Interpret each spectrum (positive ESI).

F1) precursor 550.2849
strong (>30%): 131.086 [C10H11+] 173.133 [C13H17+]
medium (5-30%): 67.055 [C5H7+] 79.054 [C6H7+] 91.054 [C7H7+] 93.070 [C7H9+] 95.086 [C7H11+] 105.070 [C8H9+] 107.085 [C8H11+] 117.070 [C9H9+] 119.085 [C9H11+] 145.101 [C11H13+] 174.136 233.154 [C15H21O2+]
-> Ion C25H44NO12+, likely [M+NH4]+ of C25H40O12; structure open. Confidence 0.79. Retention 320 s.

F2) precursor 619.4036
strong (>30%): 89.060 [C4H9O2+] 133.086 619.404 [precursor]
medium (5-30%): 81.070 [C6H9+] 85.029 [C4H5O2+] 87.044 [C4H7O2+] 93.070 [C7H9+] 95.086 [C7H11+] 107.086 [C8H11+] 121.101 131.085 [C10H11+] 145.101 [C11H13+] 165.091 [C10H13O2+] 173.133 [C13H17+]
-> Ion formula probably C30H60NaO11+. This ion alone may not settle the call. Confidence 0.56. Retention 320 s.

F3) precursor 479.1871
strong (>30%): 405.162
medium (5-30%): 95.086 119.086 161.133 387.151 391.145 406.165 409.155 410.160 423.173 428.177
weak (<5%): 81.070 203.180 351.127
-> By mass alone: 161.133 C12H17+, 119.086 C9H11+, 95.086 C7H11+. Retention 321 s.

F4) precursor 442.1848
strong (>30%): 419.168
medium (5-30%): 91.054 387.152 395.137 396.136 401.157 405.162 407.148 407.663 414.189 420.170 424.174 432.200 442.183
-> Mass differences fit H2O to 424.174, CO to 414.189. By mass alone: 91.054 C7H7+. Retention 321 s.

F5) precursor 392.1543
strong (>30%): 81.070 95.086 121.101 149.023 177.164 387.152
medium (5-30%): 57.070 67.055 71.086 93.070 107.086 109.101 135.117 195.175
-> Candidate ion formulas, none certain: C16H26NO10+ 0.85. The first would be C16H22O10 as [M+NH4]+. Under C16H26NO10+: fragment formulas: 195.175 C13H23O+, 177.164 C13H21+, 149.023 C8H5O3+, 135.117 C10H15+, 109.101 C8H13+, 107.086 C8H11+, 95.086 C7H11+, 93.070 C7H9+, 81.070 C6H9+, 71.086 C5H11+, 67.055 C5H7+, 57.070 C4H9+. Retention 322 s.

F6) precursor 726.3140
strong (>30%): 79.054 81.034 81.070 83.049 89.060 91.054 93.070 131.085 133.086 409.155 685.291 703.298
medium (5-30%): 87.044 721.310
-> By mass alone: 131.085 C10H11+, 93.070 C7H9+, 91.054 C7H7+, 89.060 C4H9O2+, 87.044 C4H7O2+, 83.049 C5H7O+, 81.070 C6H9+, 81.034 C5H5O+, 79.054 C6H7+. Retention 322 s.

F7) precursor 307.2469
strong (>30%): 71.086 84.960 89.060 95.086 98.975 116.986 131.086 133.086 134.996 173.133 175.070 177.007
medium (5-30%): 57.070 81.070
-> Ion formula probably C16H35O5+. This ion alone may not settle the call. Retention 323 s.

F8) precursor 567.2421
strong (>30%): 89.060 [C4H9O2+] 185.133 [C14H17+] 267.136 [C16H20NaO2+] 507.218 567.241 [precursor]
medium (5-30%): 81.070 [C6H9+] 93.070 [C7H9+] 107.085 [C8H11+] 131.086 [C10H11+] 133.086 145.101 [C11H13+] 245.154 [C16H21O2+] 327.157 [C18H24NaO4+] 387.179 [C20H28NaO6+]
-> Ion formula probably C26H40NaO12+. Confidence 0.59. Retention 323 s.

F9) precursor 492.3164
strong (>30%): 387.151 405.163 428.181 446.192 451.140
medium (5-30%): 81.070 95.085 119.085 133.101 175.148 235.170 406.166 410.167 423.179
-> The ion is C24H46NO9+. This scan alone may not settle the call. Some main peaks are unassigned, so the spectrum may be mixed. Retention 324 s.

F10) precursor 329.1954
strong (>30%): 81.070 [C6H9+] 93.070 [C7H9+] 107.086 [C8H11+] 121.101 149.133 [C11H17+]
medium (5-30%): 55.055 [C4H7+] 67.055 [C5H7+] 69.070 [C5H9+] 79.054 [C6H7+] 83.086 [C6H11+] 85.065 [C5H9O+] 95.086 [C7H11+] 150.136
weak (<5%): 91.054 [C7H7+]
-> Ion C17H29O6+, likely [M+H]+ of C17H28O6; structure open. Confidence 0.86. Retention 324 s.

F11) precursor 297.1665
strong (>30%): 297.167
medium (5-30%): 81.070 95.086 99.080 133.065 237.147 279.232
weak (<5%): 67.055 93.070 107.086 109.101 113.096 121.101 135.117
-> Mass differences fit C2H4O2 to 237.147. By mass alone: 135.117 C10H15+, 113.096 C7H13O+, 109.101 C8H13+, 107.086 C8H11+, 99.080 C6H11O+, 95.086 C7H11+, 93.070 C7H9+, 81.070 C6H9+, 67.055 C5H7+. Retention 324 s.

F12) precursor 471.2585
strong (>30%): 131.086 [C10H11+] 157.101 [C12H13+] 173.133 [C13H17+] 213.164 [C16H21+] 231.175 [C16H23O+]
medium (5-30%): 81.070 [C6H9+] 85.065 [C5H9O+] 95.086 [C7H11+] 105.070 [C8H9+] 117.070 [C9H9+] 119.086 [C9H11+] 133.101 145.101 [C11H13+] 171.117 [C13H15+]
-> Ion formula probably C24H39O9+. Confidence 0.62. Retention 324 s.

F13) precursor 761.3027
strong (>30%): 241.134 [C15H17N2O+] 299.138 [C17H19N2O3+] 475.171 [C23H27N2O9+]
medium (5-30%): 79.054 [C6H7+] 81.034 [C5H5O+] 83.049 [C5H7O+] 89.060 [C4H9O2+] 91.054 [C7H7+] 105.070 [C8H9+] 131.086 [C10H11+] 387.150 405.162 457.160 [C23H25N2O8+] 476.175
-> Ion C39H45N4O12+, likely [M+H]+ of C39H44N4O12; structure open. Confidence 0.88. Retention 325 s.
Chance of each structure for C39H44N4O12 [M+H]+: Bilirubin glucuronide, C=CC1=C(C)C(=Cc2[nH]c(Cc3[nH]c(C=C4NC(=O)C(C)=C4C=C)c(C)c3CCC(=O)O)c(CCC(=O)OC3OC(C(=O)O)C(O)C(O)C3O)c2C)NC1=O (25%); mono(glucosyluronic acid)bilirubin, C=CC1=C(C)C(=Cc2[nH]c(Cc3[nH]c(C=C4NC(=O)C(C)=C4C=C)c(C)c3CCC(=O)OC3OC(C(=O)O)C(O)C(O)C3O)c(CCC(=O)O)c2C)NC1=O (21%); C=CC1=C(C)C(=Cc2[nH]c(Cc3[nH]c(C=C4NC(=O)C(C)=C4C=C)c(C)c3CCC(=O)O)c(CCC(=O)OC3C(O)OC(C(=O)O)C(O)C3O)c2C)NC1=O (6%); not listed (48%)

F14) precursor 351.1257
strong (>30%): 55.055 [C4H7+] 69.070 [C5H9+] 81.070 [C6H9+] 83.086 [C6H11+] 89.060 93.070 [C7H9+] 95.086 [C7H11+] 97.101 [C7H13+] 107.085 [C8H11+] 109.101 [C8H13+] 121.101 227.200 291.157 291.192
-> Ion formula probably C18H23O5S+. Confidence 0.68. Retention 326 s.

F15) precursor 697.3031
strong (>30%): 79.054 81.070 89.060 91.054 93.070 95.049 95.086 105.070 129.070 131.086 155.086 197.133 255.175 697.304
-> By mass alone: 155.086 C12H11+, 131.086 C10H11+, 129.070 C10H9+, 105.070 C8H9+, 95.086 C7H11+, 95.049 C6H7O+, 93.070 C7H9+, 91.054 C7H7+, 89.060 C4H9O2+, 81.070 C6H9+, 79.054 C6H7+. Candidate ion formulas, none certain: C27H54O18P+ 0.25; C32H50NaO15+ 0.13. Retention 327 s.

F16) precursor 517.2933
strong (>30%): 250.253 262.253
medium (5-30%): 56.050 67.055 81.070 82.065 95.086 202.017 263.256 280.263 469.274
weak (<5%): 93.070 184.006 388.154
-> By mass alone: 95.086 C7H11+, 82.065 C5H8N+, 81.070 C6H9+, 67.055 C5H7+, 56.050 C3H6N+. Candidate ion formulas, none certain: C25H45N2O7S+ 0.45. Retention 328 s.

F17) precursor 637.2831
strong (>30%): 81.070 [C6H9+] 105.070 [C8H9+] 119.086 [C9H11+] 129.070 [C10H9+] 131.086 [C10H11+] 133.101 143.086 [C11H11+] 145.101 [C11H13+] 157.101 [C12H13+] 171.117 [C13H15+] 199.148 [C15H19+] 255.174 [C18H23O+] 577.262 [C28H42NaO11+ (loss of C2H4O2)] 637.284 [precursor]
-> Ion formula probably C30H46NaO13+. Confidence 0.56. Retention 328 s.

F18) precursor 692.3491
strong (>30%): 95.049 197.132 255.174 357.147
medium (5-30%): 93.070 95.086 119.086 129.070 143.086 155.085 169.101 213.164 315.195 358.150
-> Candidate ion formulas, none certain: C32H54NO15+ 0.63. The first would be C32H50O15 as [M+NH4]+. Under C32H54NO15+: fragments: 357.147 C24H21O3+, 315.195 C20H27O3+, 255.174 C18H23O+, 213.164 C16H21+, 197.132 C15H17+, 169.101 C13H13+, 155.085 C12H11+, 143.086 C11H11+, 129.070 C10H9+, 119.086 C9H11+, 95.086 C7H11+, 95.049 C6H7O+, 93.070 C7H9+. Retention 329 s.

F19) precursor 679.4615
strong (>30%): 679.461 [precursor]
medium (5-30%): 89.060 [C4H9O2+] 133.086 387.152
weak (<5%): 73.029 [C3H5O2+] 79.054 [C6H7+] 81.034 [C5H5O+] 81.070 [C6H9+] 87.044 [C4H7O2+] 93.070 [C7H9+] 95.086 [C7H11+] 105.070 [C8H9+] 131.085 [C10H11+] 405.161
-> [M+Na]+ of C33H68O12; best candidate, uncertain: PPG (11), CC(O)COC(C)COC(C)COC(C)COC(C)COC(C)COC(C)COC(C)COC(C)COC(C)COC(C)CO. This ion alone may not settle the call. Confidence 0.55. Retention 329 s.

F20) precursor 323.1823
strong (>30%): 263.162 [C14H24NaO3+ (loss of C2H4O2)] 323.183 [precursor]
medium (5-30%): 181.159 [C12H21O+] 264.165
weak (<5%): 81.070 123.117 163.149 203.141 [C12H20NaO+]
-> Ion C16H28NaO5+, likely [M+Na]+ of C16H28O5; structure open. Confidence 0.75. Retention 330 s.

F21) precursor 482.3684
strong (>30%): 57.034 [C3H5O+] 157.122 [C9H17O2+]
medium (5-30%): 59.050 [C3H7O+] 81.070 [C6H9+] 99.080 [C6H11O+] 101.096 [C6H13O+] 115.075 [C6H11O2+] 117.091 [C6H13O2+] 307.260
weak (<5%): 97.065 175.133 215.165 [C12H23O3+] 423.241 447.347
-> Ion C24H52NO8+, likely [M+NH4]+ of C24H48O8; structure open. Confidence 0.87. Retention 330 s.
Chance of each structure for C24H48O8 [M+NH4]+: C=CCOCC(C)OCC(C)OCC(C)OCC(C)OCC(C)OCC(C)OCC(C)O (in silico) (10%); 1,5,9,13,17,21,25,29-octaoxacyclodotriacontane, C1COCCCOCCCOCCCOCCCOCCCOCCCOCCCOC1 (8%); not listed (82%)

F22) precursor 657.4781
strong (>30%): 59.050 [C3H7O+] 89.060 [C4H9O2+] 117.091 [C6H13O2+]
medium (5-30%): 57.034 [C3H5O+] 67.055 [C5H7+] 73.029 [C3H5O2+] 79.054 [C6H7+] 81.070 [C6H9+] 87.044 [C4H7O2+] 95.086 [C7H11+] 115.075 [C6H11O2+] 133.086 165.091 [C10H13O2+] 447.348
-> [M+H]+ of C33H68O12; best candidate, uncertain: PPG (11), CC(O)COC(C)COC(C)COC(C)COC(C)COC(C)COC(C)COC(C)COC(C)COC(C)COC(C)CO. Confidence 0.64. Retention 331 s.
Chance of each structure for C33H68O12 [M+H]+: PPG (11), CC(O)COC(C)COC(C)COC(C)COC(C)COC(C)COC(C)COC(C)COC(C)COC(C)COC(C)CO (64%); not listed (36%)

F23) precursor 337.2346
strong (>30%): 337.235 [precursor]
medium (5-30%): 277.141 277.177 [C15H26NaO3+ (loss of C3H8O)]
weak (<5%): 67.055 [C5H7+] 69.070 [C5H9+] 81.070 [C6H9+] 85.028 [C4H5O2+] 93.070 [C7H9+] 95.085 [C7H11+] 107.085 [C8H11+] 109.101 [C8H13+] 135.116 [C10H15+] 278.180 319.224 [C18H32NaO3+ (loss of H2O)]
-> Ion C18H34NaO4+, likely [M+Na]+ of C18H34O4; structure open. Confidence 0.79. Retention 331 s.

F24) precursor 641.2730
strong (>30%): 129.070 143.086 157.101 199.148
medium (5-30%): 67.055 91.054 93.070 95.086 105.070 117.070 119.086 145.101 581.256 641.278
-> By mass alone: 157.101 C12H13+, 145.101 C11H13+, 143.086 C11H11+, 129.070 C10H9+, 119.086 C9H11+, 117.070 C9H9+, 105.070 C8H9+, 95.086 C7H11+, 93.070 C7H9+, 91.054 C7H7+, 67.055 C5H7+. Candidate ion formulas, none certain: C38H41O9+ 0.43. Retention 332 s.

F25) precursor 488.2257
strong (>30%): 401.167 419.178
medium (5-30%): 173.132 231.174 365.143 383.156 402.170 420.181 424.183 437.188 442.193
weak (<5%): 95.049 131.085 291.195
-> By mass alone: 173.132 C13H17+. Candidate ion formulas, none certain: C19H39NO11P+ 0.11. Retention 332 s.

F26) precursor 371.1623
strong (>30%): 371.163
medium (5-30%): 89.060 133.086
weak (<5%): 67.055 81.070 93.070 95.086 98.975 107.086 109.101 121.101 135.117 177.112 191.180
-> By mass alone: 135.117 C10H15+, 109.101 C8H13+, 107.086 C8H11+, 95.086 C7H11+, 93.070 C7H9+, 89.060 C4H9O2+, 81.070 C6H9+, 67.055 C5H7+. Retention 332 s.

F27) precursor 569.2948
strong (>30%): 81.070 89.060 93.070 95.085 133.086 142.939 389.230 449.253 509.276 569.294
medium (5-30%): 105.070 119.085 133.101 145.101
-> Mass differences fit C2H4O2 to 509.276. By mass alone: 145.101 C11H13+, 119.085 C9H11+, 105.070 C8H9+, 95.085 C7H11+, 93.070 C7H9+, 89.060 C4H9O2+, 81.070 C6H9+. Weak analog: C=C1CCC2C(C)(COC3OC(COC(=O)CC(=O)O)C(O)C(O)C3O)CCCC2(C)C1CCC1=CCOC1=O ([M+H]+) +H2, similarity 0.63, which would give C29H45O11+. Retention 333 s.

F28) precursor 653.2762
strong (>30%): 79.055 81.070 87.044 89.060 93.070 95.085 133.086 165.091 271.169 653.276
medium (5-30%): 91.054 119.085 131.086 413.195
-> By mass alone: 131.086 C10H11+, 119.085 C9H11+, 95.085 C7H11+, 93.070 C7H9+, 91.054 C7H7+, 89.060 C4H9O2+, 87.044 C4H7O2+, 81.070 C6H9+, 79.055 C6H7+. Candidate ion formulas, none certain: C25H50O17P+ 0.09; C39H41O9+ 0.09. Retention 333 s.

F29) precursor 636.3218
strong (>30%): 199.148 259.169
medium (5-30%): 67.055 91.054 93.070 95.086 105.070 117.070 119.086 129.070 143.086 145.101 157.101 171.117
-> Candidate ion formulas, none certain: C29H50NO14+ 0.79. The first would be C29H46O14 as [M+NH4]+. Under C29H50NO14+: fragments: 259.169 C17H23O2+, 199.148 C15H19+, 171.117 C13H15+, 157.101 C12H13+, 145.101 C11H13+, 143.086 C11H11+, 129.070 C10H9+, 119.086 C9H11+, 117.070 C9H9+, 105.070 C8H9+, 95.086 C7H11+, 93.070 C7H9+, 91.054 C7H7+, 67.055 C5H7+. Retention 333 s.

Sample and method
Species: Homo sapiens
Instrument: Q Exactive
Study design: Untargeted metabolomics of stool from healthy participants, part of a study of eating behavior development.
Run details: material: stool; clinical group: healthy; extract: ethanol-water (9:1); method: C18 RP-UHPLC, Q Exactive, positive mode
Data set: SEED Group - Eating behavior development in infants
Tags: Metabolomics
MassIVE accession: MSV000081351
